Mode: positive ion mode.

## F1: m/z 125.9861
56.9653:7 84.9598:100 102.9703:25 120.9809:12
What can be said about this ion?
Reads as calcium adduct ion (CaC3H4NO2+). RT 4.8 min.

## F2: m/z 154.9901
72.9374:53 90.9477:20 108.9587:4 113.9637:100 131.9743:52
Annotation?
Likely inorganic or metal-containing ion. RT 4.6 min.

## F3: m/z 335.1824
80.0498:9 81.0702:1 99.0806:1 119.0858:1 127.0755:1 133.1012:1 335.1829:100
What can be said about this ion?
Ion formula C17H28NaO5+; adduct and structure open. This ion alone may not settle the call. RT 5.0 min.

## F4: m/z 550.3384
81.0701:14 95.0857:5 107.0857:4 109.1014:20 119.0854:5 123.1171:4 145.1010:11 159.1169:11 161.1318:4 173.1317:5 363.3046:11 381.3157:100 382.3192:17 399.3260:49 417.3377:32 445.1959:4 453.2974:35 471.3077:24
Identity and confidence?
C27H52NO8S+; most likely C27H48O8S as [M+NH4]+. No structure assigned. RT 4.9 min.

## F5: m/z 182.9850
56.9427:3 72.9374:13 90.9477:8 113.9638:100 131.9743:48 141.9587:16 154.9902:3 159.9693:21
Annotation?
Likely inorganic or metal-containing ion. RT 4.9 min.

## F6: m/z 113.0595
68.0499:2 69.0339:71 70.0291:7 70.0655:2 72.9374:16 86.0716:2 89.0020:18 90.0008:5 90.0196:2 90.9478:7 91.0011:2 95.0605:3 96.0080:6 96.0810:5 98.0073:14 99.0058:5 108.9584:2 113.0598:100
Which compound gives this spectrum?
[M+H-H2O]+ of C6H10O3; best candidate, uncertain: (Hydroxyethyl)methacrylate, C=C(C)C(=O)OCCO. This scan alone may not settle the call. RT 4.9 min.
Peak formulas, by exact mass: 113.0598 C6H9O2+ (precursor); 69.0339 C4H5O+ loss of C2H4O
Structure candidates for C6H10O3 [M+H-H2O]+, most likely first: 0.66 (Hydroxyethyl)methacrylate, C=C(C)C(=O)OCCO; 0.34 other

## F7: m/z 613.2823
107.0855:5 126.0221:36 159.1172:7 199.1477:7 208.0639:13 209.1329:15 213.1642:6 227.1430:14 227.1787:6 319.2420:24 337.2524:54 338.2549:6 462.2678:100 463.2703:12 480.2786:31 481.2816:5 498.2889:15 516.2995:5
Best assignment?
Tentatively 3-Sulfocholyltaurine, CC(CCC(=O)NCCS(=O)(=O)O)C1CCC2C3C(O)CC4CC(OS(=O)(=O)O)CCC4(C)C3CC(O)C12C or a related isomer (C26H45NO10S2, [M+NH4]+). RT 4.9 min.
Peak formulas, by exact mass: 516.2995 C26H46NO7S+ loss of H3NO3S; 480.2786 C22H42NO10+ loss of C4H7NS2; 462.2678 C22H40NO9+ loss of C4H9NOS2; 227.1787 C17H23+; 227.1430 C16H19O+; 213.1642 C16H21+; 208.0639 C7H14NO4S+; 199.1477 C15H19+; 159.1172 C12H15+; 126.0221 C2H8NO3S+; 107.0855 C8H11+
Structure candidates for C26H45NO10S2 [M+NH4]+, most likely first: 0.28 3-Sulfocholyltaurine, CC(CCC(=O)NCCS(=O)(=O)O)C1CCC2C3C(O)CC4CC(OS(=O)(=O)O)CCC4(C)C3CC(O)C12C; 0.14 CC(CCC(=O)NCCS(=O)(=O)O)C1CCC2C3C(OS(=O)(=O)O)CC4CC(O)CCC4(C)C3CC(O)C12C; 0.03 CC(CCC(=O)NCCS(=O)(=O)O)C1CCC2C3C(O)CC4CC(O)CCC4(C)C3CC(OS(=O)(=O)O)C12C (in silico); 0.55 other

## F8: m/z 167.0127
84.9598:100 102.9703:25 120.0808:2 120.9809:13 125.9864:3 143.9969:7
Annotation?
Likely inorganic or metal-containing ion. RT 4.8 min.

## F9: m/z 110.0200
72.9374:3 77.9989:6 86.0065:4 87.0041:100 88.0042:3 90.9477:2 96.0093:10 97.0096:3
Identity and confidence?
Reads as magnesium adduct ion (MgC2H4N3O+). This scan alone may not settle the call. RT 5.0 min.

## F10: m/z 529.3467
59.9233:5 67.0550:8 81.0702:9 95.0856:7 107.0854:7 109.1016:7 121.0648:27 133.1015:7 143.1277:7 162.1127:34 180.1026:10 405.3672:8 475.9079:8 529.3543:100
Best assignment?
By mass alone: 162.1127 C7H16NO3+, 133.1015 C10H13+, 109.1016 C8H13+, 107.0854 C8H11+, 95.0856 C7H11+, 81.0702 C6H9+, 67.0550 C5H7+. Formula candidates: C27H49N2O8+ (score 0.10, explains 81%). RT 4.6 min.

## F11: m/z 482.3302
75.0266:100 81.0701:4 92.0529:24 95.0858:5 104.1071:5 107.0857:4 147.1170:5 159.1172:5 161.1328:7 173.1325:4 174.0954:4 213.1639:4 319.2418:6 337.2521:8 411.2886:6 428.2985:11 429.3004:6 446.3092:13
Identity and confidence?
[M+H]+ of C27H47NO4S; best candidate, uncertain: CSCCNC(=O)CCC(C)C1CCC2C3C(O)C(O)C4CC(O)CCC4(C)C3CCC12C. Class: Steroids and steroid derivatives. RT 4.6 min.
Peak formulas, by exact mass: 446.3092 C27H44NO2S+ loss of 2 H2O; 428.2985 C27H42NOS+ loss of 3 H2O; 337.2521 C24H33O+ loss of C3H15NO3S; 319.2418 C24H31+ loss of C3H17NO4S; 213.1639 C16H21+; 174.0954 C8H16NOS+; 161.1328 C12H17+; 159.1172 C12H15+; 147.1170 C11H15+; 107.0857 C8H11+; 104.1071 C5H14NO+; 95.0858 C7H11+; 92.0529 C3H10NS+; 81.0701 C6H9+; 75.0266 C3H7S+
Structure candidates for C27H47NO4S [M+H]+, most likely first: 0.56 CSCCNC(=O)CCC(C)C1CCC2C3C(O)C(O)C4CC(O)CCC4(C)C3CCC12C; 0.17 CSCCNC(=O)CCC(C)C1CCC2C3C(O)CC4CC(O)CCC4(C)C3CC(O)C12C; 0.27 other

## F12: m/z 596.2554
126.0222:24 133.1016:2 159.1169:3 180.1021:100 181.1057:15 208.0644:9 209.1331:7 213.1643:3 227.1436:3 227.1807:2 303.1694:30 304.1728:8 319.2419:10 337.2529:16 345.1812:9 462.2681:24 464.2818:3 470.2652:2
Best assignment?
Tentative composition C26H46NO10S2+. RT 4.7 min.
Peak formulas, by exact mass: 462.2681 C22H40NO9+ loss of C4H6OS2; 337.2529 C24H33O+; 319.2419 C24H31+; 209.1331 C16H17+; 208.0644 C7H14NO4S+; 180.1021 C10H14NO2+; 126.0222 C2H8NO3S+

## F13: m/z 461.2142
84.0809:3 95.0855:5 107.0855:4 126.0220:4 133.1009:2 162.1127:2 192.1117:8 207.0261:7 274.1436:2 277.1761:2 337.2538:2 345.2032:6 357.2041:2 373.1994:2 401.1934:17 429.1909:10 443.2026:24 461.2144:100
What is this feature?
Mass differences fit H2O to 443.2026, C2H4O2 to 401.1934. By mass alone: 162.1127 C7H16NO3+, 133.1009 C10H13+, 107.0855 C8H11+, 95.0855 C7H11+, 84.0809 C5H10N+. RT 4.6 min.

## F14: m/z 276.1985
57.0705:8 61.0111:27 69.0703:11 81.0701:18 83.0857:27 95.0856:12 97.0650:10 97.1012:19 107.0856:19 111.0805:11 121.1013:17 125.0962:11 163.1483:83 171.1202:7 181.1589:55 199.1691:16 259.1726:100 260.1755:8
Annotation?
Mass differences fit NH3 to 259.1726. Formula candidates: C14H30NO2S+ (score 0.67, explains 97%). The first would be C14H29NO2S as [M+H]+. If C14H30NO2S+: fragments: 259.1726 C14H27O2S+, 199.1691 C12H23O2+, 181.1589 C12H21O+, 171.1202 C10H19S+, 163.1483 C12H19+, 125.0962 C8H13O+, 121.1013 C9H13+, 111.0805 C7H11O+, 107.0856 C8H11+, 97.1012 C7H13+, 97.0650 C6H9O+, 95.0856 C7H11+, 83.0857 C6H11+, 81.0701 C6H9+, 69.0703 C5H9+, 61.0111 C2H5S+, 57.0705 C4H9+. RT 4.8 min.

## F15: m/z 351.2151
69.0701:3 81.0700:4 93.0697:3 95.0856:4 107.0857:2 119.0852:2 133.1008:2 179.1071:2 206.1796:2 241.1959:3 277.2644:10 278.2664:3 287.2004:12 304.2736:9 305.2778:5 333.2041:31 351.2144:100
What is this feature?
Mass differences fit H2O to 333.2041, CH2O2 + H2O to 287.2004. By mass alone: 133.1008 C10H13+, 119.0852 C9H11+, 107.0857 C8H11+, 95.0856 C7H11+, 93.0697 C7H9+, 81.0700 C6H9+, 69.0701 C5H9+. RT 4.7 min.

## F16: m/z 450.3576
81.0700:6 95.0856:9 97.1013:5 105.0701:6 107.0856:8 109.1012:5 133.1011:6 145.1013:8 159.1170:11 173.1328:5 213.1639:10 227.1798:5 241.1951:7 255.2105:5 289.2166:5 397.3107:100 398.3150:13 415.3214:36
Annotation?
C27H48NO4+; most likely C27H44O4 as [M+NH4]+. No structure assigned. Class: Steroids and steroid derivatives. RT 5.0 min.
Peak formulas, by exact mass: 415.3214 C27H43O3+ loss of H2O + NH3; 397.3107 C27H41O2+ loss of 2 H2O + NH3; 289.2166 C19H29O2+ loss of C8H19NO2; 241.1951 C18H25+; 227.1798 C17H23+; 213.1639 C16H21+; 173.1328 C13H17+; 159.1170 C12H15+; 145.1013 C11H13+; 133.1011 C10H13+; 109.1012 C8H13+; 107.0856 C8H11+; 105.0701 C8H9+; 97.1013 C7H13+; 95.0856 C7H11+; 81.0700 C6H9+
Structure candidates for C27H44O4 [M+NH4]+, most likely first: 0.17 3beta,7alpha-Dihydroxy-5-cholestenoate, CC(CCCC(C)C1CCC2C3C(O)C=C4CC(O)CCC4(C)C3CCC12C)C(=O)O; 0.03 CC(CCCC(C)C1CCC2C3=CCC4CC(O)CCC4(C)C3CC(O)C21C)C(=O)O (in silico); 0.80 other

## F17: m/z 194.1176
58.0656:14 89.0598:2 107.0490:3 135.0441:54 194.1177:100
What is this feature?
[M]+ of C11H16NO2; best candidate, uncertain: (4-carboxyphenyl)methyl-trimethylazanium, C[N+](C)(C)Cc1ccc(C(=O)O)cc1. RT 4.7 min.
Peak formulas, by exact mass: 194.1177 C11H16NO2+ (precursor); 135.0441 C8H7O2+ loss of C3H9N; 107.0490 C7H7O+ loss of C4H9NO; 58.0656 C3H8N+ loss of C8H8O2
Structure candidates for C11H16NO2 [M]+, most likely first: 0.58 (4-carboxyphenyl)methyl-trimethylazanium, C[N+](C)(C)Cc1ccc(C(=O)O)cc1; 0.06 (3-carboxyphenyl)methyl-trimethylazanium, C[N+](C)(C)Cc1cccc(C(=O)O)c1; 0.36 other

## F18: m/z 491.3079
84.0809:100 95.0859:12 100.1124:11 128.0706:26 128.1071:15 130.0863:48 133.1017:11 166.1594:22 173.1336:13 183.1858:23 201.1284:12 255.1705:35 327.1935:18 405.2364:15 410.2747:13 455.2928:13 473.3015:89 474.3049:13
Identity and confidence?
Tentative composition C27H43N2O6+. RT 4.6 min.
Peak formulas, by exact mass: 473.3015 C27H41N2O5+ loss of H2O; 455.2928 C27H39N2O4+ loss of 2 H2O; 327.1935 C16H27N2O5+ loss of C11H16O; 255.1705 C13H23N2O3+; 201.1284 C14H17O+; 183.1858 C11H23N2+; 173.1336 C13H17+; 166.1594 C11H20N+; 133.1017 C10H13+; 130.0863 C6H12NO2+; 128.1071 C7H14NO+; 128.0706 C6H10NO2+; 100.1124 C6H14N+; 95.0859 C7H11+; 84.0809 C5H10N+

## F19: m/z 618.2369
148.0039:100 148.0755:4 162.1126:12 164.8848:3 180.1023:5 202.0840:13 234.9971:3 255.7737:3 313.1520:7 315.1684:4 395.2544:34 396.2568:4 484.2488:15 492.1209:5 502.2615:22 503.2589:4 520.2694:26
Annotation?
Tentatively 3-Sulfocholyltaurine, CC(CCC(=O)NCCS(=O)(=O)O)C1CCC2C3C(O)CC4CC(OS(=O)(=O)O)CCC4(C)C3CC(O)C12C or a related isomer (C26H45NO10S2, [M+Na]+). RT 5.0 min.
Peak formulas, by exact mass: 520.2694 C26H43NNaO6S+ loss of H2O4S; 202.0840 C10H13NNaO2+; 180.1023 C10H14NO2+; 162.1126 C7H16NO3+
Structure candidates for C26H45NO10S2 [M+Na]+, most likely first: 0.13 3-Sulfocholyltaurine, CC(CCC(=O)NCCS(=O)(=O)O)C1CCC2C3C(O)CC4CC(OS(=O)(=O)O)CCC4(C)C3CC(O)C12C; 0.09 CC(CCC(=O)NCCS(=O)(=O)O)C1CCC2C3C(OS(=O)(=O)O)CC4CC(O)CCC4(C)C3CC(O)C12C; 0.07 CC(CCC(=O)NCCS(=O)(=O)O)C1CCC2C3C(OS(=O)(=O)O)C(O)C4CC(O)CCC4(C)C3CCC12C; 0.71 other

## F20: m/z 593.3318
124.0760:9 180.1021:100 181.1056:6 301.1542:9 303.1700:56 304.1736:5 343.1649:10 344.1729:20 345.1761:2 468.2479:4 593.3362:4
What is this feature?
[M+H]+ of C33H44N4O6; best candidate, uncertain: Urobilinogen, CCC1=C(C)C(Cc2[nH]c(Cc3[nH]c(CC4NC(=O)C(C)=C4CC)c(C)c3CCC(=O)O)c(CCC(=O)O)c2C)NC1=O. Class: Tetrapyrroles and derivatives. RT 4.8 min.
Peak formulas, by exact mass: 593.3362 C33H45N4O6+ (precursor); 344.1729 C19H24N2O4+•; 343.1649 C19H23N2O4+; 303.1700 C17H23N2O3+; 301.1542 C17H21N2O3+; 180.1021 C10H14NO2+; 124.0760 C7H10NO+
Structure candidates for C33H44N4O6 [M+H]+, most likely first: 0.69 Urobilinogen, CCC1=C(C)C(Cc2[nH]c(Cc3[nH]c(CC4NC(=O)C(C)=C4CC)c(C)c3CCC(=O)O)c(CCC(=O)O)c2C)NC1=O; 0.06 CCC1=C(C)C(Cc2[nH]c(Cc3[nH]c(CC4NC(=O)C(CC)=C4C)c(C)c3CCC(=O)O)c(CCC(=O)O)c2C)NC1=O; 0.25 other

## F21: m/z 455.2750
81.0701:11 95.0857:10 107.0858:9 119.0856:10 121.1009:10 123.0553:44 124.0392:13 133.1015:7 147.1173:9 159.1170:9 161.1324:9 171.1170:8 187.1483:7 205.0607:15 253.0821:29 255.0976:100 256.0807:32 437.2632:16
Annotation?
Tentative composition C23H39N2O7+. RT 4.8 min.
Peak formulas, by exact mass: 437.2632 C23H37N2O6+ loss of H2O; 256.0807 C11H14NO6+ loss of C12H25NO; 255.0976 C11H15N2O5+; 253.0821 C11H13N2O5+; 205.0607 C10H9N2O3+; 187.1483 C14H19+; 171.1170 C13H15+; 161.1324 C12H17+; 159.1170 C12H15+; 147.1173 C11H15+; 133.1015 C10H13+; 124.0392 C6H6NO2+; 123.0553 C6H7N2O+; 121.1009 C9H13+; 119.0856 C9H11+; 107.0858 C8H11+; 95.0857 C7H11+; 81.0701 C6H9+

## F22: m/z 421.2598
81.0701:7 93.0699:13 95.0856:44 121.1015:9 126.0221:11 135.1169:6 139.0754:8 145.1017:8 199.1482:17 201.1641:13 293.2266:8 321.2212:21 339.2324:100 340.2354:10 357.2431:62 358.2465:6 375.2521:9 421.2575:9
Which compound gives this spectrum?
C24H37O6+; most likely C24H36O6 as [M+H]+. No structure assigned. Class: Steroids and steroid derivatives. RT 5.0 min.
Peak formulas, by exact mass: 421.2575 C24H37O6+ (precursor); 375.2521 C23H35O4+ loss of CH2O2; 357.2431 C23H33O3+ loss of CH2O2 + H2O; 339.2324 C23H31O2+ loss of CH6O4; 321.2212 C23H29O+ loss of CH8O5; 293.2266 C22H29+ loss of C2H8O6; 201.1641 C15H21+; 199.1482 C15H19+; 145.1017 C11H13+; 139.0754 C8H11O2+; 135.1169 C10H15+; 121.1015 C9H13+; 95.0856 C7H11+; 93.0699 C7H9+; 81.0701 C6H9+

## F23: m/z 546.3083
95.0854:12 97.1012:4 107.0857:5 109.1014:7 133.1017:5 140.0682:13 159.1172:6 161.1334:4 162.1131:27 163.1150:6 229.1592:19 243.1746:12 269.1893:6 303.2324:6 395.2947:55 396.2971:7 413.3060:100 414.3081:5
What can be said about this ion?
Tentative composition C27H48NO8S+. RT 4.8 min.

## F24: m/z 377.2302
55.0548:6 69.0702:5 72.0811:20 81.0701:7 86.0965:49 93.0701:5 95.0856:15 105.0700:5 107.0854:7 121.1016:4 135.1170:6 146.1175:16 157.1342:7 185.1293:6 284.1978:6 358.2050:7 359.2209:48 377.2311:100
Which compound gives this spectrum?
Mass differences fit H2O to 359.2209. Formula candidates: C18H29N6O3+ (score 0.63, explains 96%). The first would be C18H28N6O3 as [M+H]+. If C18H29N6O3+: assigned ions: 359.2209 C18H27N6O2+, 284.1978 C14H26N3O3+, 185.1293 C9H17N2O2+, 157.1342 C8H17N2O+, 146.1175 C7H16NO2+, 135.1170 C10H15+, 121.1016 C9H13+, 107.0854 C8H11+, 105.0700 C8H9+, 95.0856 C7H11+, 93.0701 C7H9+, 86.0965 C5H12N+, 81.0701 C6H9+, 72.0811 C4H10N+, 69.0702 C5H9+, 55.0548 C4H7+. RT 4.7 min.

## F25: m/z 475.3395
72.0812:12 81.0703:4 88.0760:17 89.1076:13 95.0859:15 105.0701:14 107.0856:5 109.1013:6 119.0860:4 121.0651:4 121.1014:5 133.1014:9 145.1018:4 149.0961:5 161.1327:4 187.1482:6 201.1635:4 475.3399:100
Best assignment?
Tentative composition C29H47O5+. This ion alone may not settle the call. RT 5.0 min.
Peak formulas, by exact mass: 475.3399 C29H47O5+ (precursor); 201.1635 C15H21+; 187.1482 C14H19+; 161.1327 C12H17+; 149.0961 C10H13O+; 145.1018 C11H13+; 133.1014 C10H13+; 121.1014 C9H13+; 121.0651 C8H9O+; 119.0860 C9H11+; 109.1013 C8H13+; 107.0856 C8H11+; 105.0701 C8H9+; 95.0859 C7H11+; 81.0703 C6H9+
